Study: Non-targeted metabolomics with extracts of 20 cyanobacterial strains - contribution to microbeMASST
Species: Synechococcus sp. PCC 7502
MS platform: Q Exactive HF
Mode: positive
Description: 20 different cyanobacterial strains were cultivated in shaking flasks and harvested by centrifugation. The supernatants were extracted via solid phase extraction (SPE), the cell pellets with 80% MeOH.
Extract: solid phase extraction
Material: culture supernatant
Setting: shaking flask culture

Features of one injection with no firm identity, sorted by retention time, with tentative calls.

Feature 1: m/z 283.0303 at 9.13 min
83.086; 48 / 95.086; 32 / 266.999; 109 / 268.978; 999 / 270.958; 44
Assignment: Reads as inorganic or metal-containing ion. Confidence 0.80.

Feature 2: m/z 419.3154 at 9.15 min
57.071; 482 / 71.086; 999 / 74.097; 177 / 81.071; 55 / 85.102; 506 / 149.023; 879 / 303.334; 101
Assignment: By mass alone: 85.102 C6H13+, 74.097 C4H12N+, 71.086 C5H11+.

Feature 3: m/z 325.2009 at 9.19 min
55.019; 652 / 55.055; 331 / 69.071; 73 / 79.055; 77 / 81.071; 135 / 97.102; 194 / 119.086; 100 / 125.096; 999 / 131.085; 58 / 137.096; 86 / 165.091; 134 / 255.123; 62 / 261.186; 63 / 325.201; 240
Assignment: Ion formula probably C18H29O5+. Confidence 0.83.
Peak assignments: 55.019 C3H3O+ | 55.055 C4H7+ | 69.071 C5H9+ | 79.055 C6H7+ | 81.071 C6H9+ | 97.102 C7H13+ | 119.086 C9H11+ | 125.096 C8H13O+ | 131.085 C10H11+ | 137.096 C9H13O+ | 165.091 C10H13O2+ | 255.123 C13H19O5+ (C5H10 lost) | 261.186 C17H25O2+ (CH2O2 + H2O lost) | 325.201 C18H29O5+ (precursor)
